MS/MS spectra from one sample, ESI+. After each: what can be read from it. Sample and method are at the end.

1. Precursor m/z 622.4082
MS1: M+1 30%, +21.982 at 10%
strong (>30%): 184.073 [C5H15NO4P+]
medium (5-30%): 622.407 [C31H61NO9P+ precursor]
Call: A weak lead: PC 23:1;O, C31H60NO9P, [M+H]+. A better scan would help confirm this. Retention time: 5.0 min. CE 23.

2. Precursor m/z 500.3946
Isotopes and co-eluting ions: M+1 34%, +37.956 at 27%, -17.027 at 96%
strong (>30%): 500.394 [C28H54NO6+ precursor]
medium (5-30%): 236.149 [C10H22NO5+] 482.384 [C28H52NO5+]
weak (<5%): 76.896 82.009 208.007 271.214 393.679
Call: Ion formula probably C28H54NO6+. A better scan would help confirm this. Retention time: 5.0 min. CE 23.

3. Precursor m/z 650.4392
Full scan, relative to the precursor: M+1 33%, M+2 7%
strong (>30%): 184.073 [C5H15NO4P+] 650.439 [C33H65NO9P+ precursor]
Call: A weak lead: PC 25:1;O, C33H64NO9P, [M+H]+. A better scan would help confirm this. Retention time: 5.0 min. CE 23.

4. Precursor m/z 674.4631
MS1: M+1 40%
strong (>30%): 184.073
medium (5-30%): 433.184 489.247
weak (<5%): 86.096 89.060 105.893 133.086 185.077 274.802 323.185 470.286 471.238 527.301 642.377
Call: Candidate ion formulas, none certain: C39H64NO8+ (63% of fragment height). Under C39H64NO8+: peaks explained: 489.247 C27H37O8+, 433.184 C23H29O8+. Retention time: 5.0 min. CE 23.

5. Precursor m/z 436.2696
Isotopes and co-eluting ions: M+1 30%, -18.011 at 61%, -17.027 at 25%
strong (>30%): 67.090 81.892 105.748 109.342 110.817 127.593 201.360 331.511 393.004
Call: Ion formula probably C24H38NO6+. A better scan would help confirm this. Some main peaks are unassigned, so the spectrum may be mixed. Retention time: 5.0 min. CE 23.

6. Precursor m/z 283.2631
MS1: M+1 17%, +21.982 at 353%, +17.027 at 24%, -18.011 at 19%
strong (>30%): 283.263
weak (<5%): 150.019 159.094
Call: Ion formula C18H35O2+; adduct and structure open. May be an in-source fragment. Retention time: 5.0 min. CE 23.

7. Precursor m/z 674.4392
strong (>30%): 184.073 [C5H15NO4P+] 674.439 [C35H65NO9P+ precursor]
medium (5-30%): 323.185 [C18H27O5+] 433.187 489.248 527.299
weak (<5%): 89.060 208.954 415.176 471.238 545.308
Call: A weak lead: PS 29:1, C35H66NO10P, [M+H-H2O]+. A better scan would help confirm this. The spectrum may be mixed. Retention time: 5.0 min. CE 23.

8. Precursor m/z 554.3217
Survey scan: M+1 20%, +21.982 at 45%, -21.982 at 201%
strong (>30%): 164.008 [C2H8NNaO4P+] 511.279 [C25H45NaO7P+] 554.321 [C27H50NNaO7P+ precursor]
medium (5-30%): 120.966 391.320 [C25H43O3+] 413.303
weak (<5%): 59.053 82.111 132.961 139.052 145.998 176.021 202.066 [C15H8N+] 393.088
Call: Likely the lipid PE O-22:3 (C27H50NO7P, [M+Na]+). Retention time: 5.0 min. CE 23.

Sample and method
Organism: Homo sapiens
Acquired on: Thermo Orbitrap Exploris 240
Material: cultured fibroblast cells
Treatment: mock infection
Time: 24 hours post infection
Strain: HFF-hTERT fibroblasts
This injection: sample source: Primary human fibroblast cells (HFF); infection status: Uninfected
Title: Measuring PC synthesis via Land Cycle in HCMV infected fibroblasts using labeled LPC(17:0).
